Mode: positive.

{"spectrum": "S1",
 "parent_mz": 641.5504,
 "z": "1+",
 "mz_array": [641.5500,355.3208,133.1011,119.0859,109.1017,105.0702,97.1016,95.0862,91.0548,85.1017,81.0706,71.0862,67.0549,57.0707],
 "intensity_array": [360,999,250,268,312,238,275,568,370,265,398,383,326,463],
 "assignment": ["C42H73O4+ precursor","C22H43O3+","C10H13+","C9H11+","C8H13+","C8H9+","C7H13+","C7H11+","C7H7+","C6H13+","C6H9+","C5H11+","C5H7+","C4H9+"]}
Call: Tentative composition C42H73O4+. RT = 10.9 min

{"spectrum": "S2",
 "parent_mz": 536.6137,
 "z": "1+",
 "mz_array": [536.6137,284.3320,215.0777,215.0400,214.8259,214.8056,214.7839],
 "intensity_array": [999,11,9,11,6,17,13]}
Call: Tentative composition C37H78N+. A better scan would help confirm this. RT = 11.0 min

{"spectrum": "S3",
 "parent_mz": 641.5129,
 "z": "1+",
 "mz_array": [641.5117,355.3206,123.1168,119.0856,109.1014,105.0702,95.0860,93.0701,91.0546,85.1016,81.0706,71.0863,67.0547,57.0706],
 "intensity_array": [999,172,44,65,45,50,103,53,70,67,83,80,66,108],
 "assignment": ["C39H70NaO5+ precursor","C22H43O3+","C9H15+","C9H11+","C8H13+","C8H9+","C7H11+","C7H9+","C7H7+","C6H13+","C6H9+","C5H11+","C5H7+","C4H9+"]}
Call: C39H70NaO5+; most likely C39H70O5 as [M+Na]+. No structure assigned. A better scan would help confirm this. (p = 0.75). RT = 11.0 min

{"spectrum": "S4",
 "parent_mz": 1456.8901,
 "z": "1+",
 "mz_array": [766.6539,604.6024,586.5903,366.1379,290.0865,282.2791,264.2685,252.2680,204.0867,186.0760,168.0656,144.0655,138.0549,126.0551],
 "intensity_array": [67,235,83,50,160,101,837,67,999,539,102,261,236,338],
 "assignment": ["","","","C9H24N3O12+","","C18H36NO+","C18H34N+","","C8H14NO5+","C8H12NO4+","C8H10NO3+","C6H10NO3+","C7H8NO2+","C6H8NO2+"]}
Call: C71H130N3O27+; most likely C71H129N3O27 as [M+H]+. No structure assigned. (p = 0.88). RT = 10.9 min.
Structure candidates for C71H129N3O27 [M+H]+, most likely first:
- CCCCCCCCCCCCCC=CC(O)C(COC1OC(CO)C(OC2OC(CO)C(OC3OC(CO)C(O)C(O)C3NC(C)=O)C(OC3(C(=O)O)CC(O)C(NC(=O)CO)C(C(O)C(O)CO)O3)C2O)C(O)C1O)NC(=O)CCCCCCCCCCCCCCCCCCCCC, p=0.46
- other, p=0.54

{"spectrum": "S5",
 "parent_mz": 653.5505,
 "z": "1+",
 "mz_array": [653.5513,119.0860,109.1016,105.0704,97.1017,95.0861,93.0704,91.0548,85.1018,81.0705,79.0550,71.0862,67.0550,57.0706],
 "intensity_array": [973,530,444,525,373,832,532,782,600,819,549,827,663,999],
 "assignment": ["C43H73O4+ precursor","C9H11+","C8H13+","C8H9+","C7H13+","C7H11+","C7H9+","C7H7+","C6H13+","C6H9+","C6H7+","C5H11+","C5H7+","C4H9+"]}
Call: C43H73O4+; most likely C43H74O5 as [M+H-H2O]+. No structure assigned. Class: Glycerolipids. (p = 0.88). RT = 10.9 min

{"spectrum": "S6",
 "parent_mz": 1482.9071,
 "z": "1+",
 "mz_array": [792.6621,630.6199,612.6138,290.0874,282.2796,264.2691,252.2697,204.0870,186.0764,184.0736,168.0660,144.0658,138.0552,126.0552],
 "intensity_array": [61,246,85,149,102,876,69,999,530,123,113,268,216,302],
 "assignment": ["","","","C11H16NO8+","C18H36NO+","C18H34N+","C17H34N+","C8H14NO5+","C8H12NO4+","C9H12O4+•","C8H10NO3+","C6H10NO3+","C7H8NO2+","C6H8NO2+"]}
Call: C73H132N3O27+; most likely C73H131N3O27 as [M+H]+. No structure assigned. (p = 0.75). RT = 10.9 min.
Structure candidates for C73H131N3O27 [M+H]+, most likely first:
- CCCCCCCCC=CCCCCCCCCCCCCCC(=O)NC(COC1OC(CO)C(OC2OC(CO)C(OC3OC(CO)C(O)C(O)C3NC(C)=O)C(OC3(C(=O)O)CC(O)C(NC(=O)CO)C(C(O)C(O)CO)O3)C2O)C(O)C1O)C(O)C=CCCCCCCCCCCCCC, p=0.10
- other, p=0.90

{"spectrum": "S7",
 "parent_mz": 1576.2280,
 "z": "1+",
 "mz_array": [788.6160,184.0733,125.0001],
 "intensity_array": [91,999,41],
 "assignment": ["","C5H15NO4P+","C2H6O4P+"]}
Call: [2M+H]+ of PC 36:1, C44H86NO8P. This ion alone may not settle the call. (p = 0.90). RT = 11.1 min

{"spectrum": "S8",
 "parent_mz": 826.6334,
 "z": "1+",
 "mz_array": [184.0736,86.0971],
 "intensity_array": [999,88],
 "assignment": ["C5H15NO4P+","C5H12N+"]}
Call: Tentative composition C47H89NO8P+. Class: Glycerophospholipids. (p = 0.87). RT = 11.0 min

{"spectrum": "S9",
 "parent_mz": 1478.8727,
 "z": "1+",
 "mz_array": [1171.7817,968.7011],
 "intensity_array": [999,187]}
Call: C71H129N3NaO27+; most likely C71H129N3O27 as [M+Na]+. No structure assigned. (p = 0.83). RT = 11.0 min.
Structure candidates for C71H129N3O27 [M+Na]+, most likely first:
- CCCCCCCCCCCCCC=CC(O)C(COC1OC(CO)C(OC2OC(CO)C(OC3OC(CO)C(O)C(O)C3NC(C)=O)C(OC3(C(=O)O)CC(O)C(NC(=O)CO)C(C(O)C(O)CO)O3)C2O)C(O)C1O)NC(=O)CCCCCCCCCCCCCCCCCCCCC, p=0.46
- other, p=0.54

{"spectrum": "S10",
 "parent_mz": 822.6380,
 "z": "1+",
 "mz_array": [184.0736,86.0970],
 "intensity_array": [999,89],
 "assignment": ["C5H15NO4P+","C5H12N+"]}
Call: Probably PC O-40:5, C48H88NO7P, as [M+H]+. (p = 0.88). RT = 10.8 min

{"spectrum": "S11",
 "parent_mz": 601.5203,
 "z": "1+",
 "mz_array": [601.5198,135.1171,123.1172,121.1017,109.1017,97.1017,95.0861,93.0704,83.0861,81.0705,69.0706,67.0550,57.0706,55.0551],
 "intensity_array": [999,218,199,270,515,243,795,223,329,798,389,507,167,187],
 "assignment": ["C39H69O4+ precursor","C10H15+","C9H15+","C9H13+","C8H13+","C7H13+","C7H11+","C7H9+","C6H11+","C6H9+","C5H9+","C5H7+","C4H9+","C4H7+"]}
Call: C39H69O4+; most likely C39H70O5 as [M+H-H2O]+. No structure assigned. (p = 0.90). RT = 11.0 min

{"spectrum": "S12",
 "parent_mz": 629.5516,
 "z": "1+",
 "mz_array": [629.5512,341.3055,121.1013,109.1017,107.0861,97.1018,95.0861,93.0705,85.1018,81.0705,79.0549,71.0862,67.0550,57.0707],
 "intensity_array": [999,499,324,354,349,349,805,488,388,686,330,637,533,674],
 "assignment": ["C41H73O4+ precursor","C21H41O3+","C9H13+","C8H13+","C8H11+","C7H13+","C7H11+","C7H9+","C6H13+","C6H9+","C6H7+","C5H11+","C5H7+","C4H9+"]}
Call: Tentative composition C41H73O4+. (p = 0.74). RT = 11.0 min

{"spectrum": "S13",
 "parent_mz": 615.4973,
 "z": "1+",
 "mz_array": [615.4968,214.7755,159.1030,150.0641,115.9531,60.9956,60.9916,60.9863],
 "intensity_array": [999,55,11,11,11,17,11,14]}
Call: Tentative composition C37H68NaO5+. A better scan would help confirm this. RT = 11.0 min

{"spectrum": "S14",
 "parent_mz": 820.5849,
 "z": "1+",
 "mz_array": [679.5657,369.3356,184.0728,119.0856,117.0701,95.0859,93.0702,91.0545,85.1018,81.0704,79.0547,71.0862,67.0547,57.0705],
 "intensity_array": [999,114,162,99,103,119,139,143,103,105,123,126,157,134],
 "assignment": ["","","C9H12O4+•","C9H11+","C9H9+","C7H11+","C7H9+","C7H7+","C6H13+","C6H9+","C6H7+","C5H11+","C5H7+","C4H9+"]}
Call: Composition C47H83NO8P+; not identified further. (p = 0.99). RT = 11.1 min

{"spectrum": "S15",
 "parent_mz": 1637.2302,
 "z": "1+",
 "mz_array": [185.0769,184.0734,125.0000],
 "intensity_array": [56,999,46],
 "assignment": ["","C5H15NO4P+","C2H6O4P+"]}
Call: Probably PC 38:4, C46H84NO8P, as [2M+NH4]+. This ion alone may not settle the call. (p = 0.78). RT = 10.8 min

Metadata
Source: Mus musculus
Instrument: Thermo Q Exactive HF-X Orbitrap
Sample metadata: strain: C57BL/6J; extract: water/methanol/MTBE liquid-liquid partition; genotype: wild type; method: reversed phase C18 lipidomics, positive/negative switching; material: liver; experimental factor(s): p53 +/+
Dataset: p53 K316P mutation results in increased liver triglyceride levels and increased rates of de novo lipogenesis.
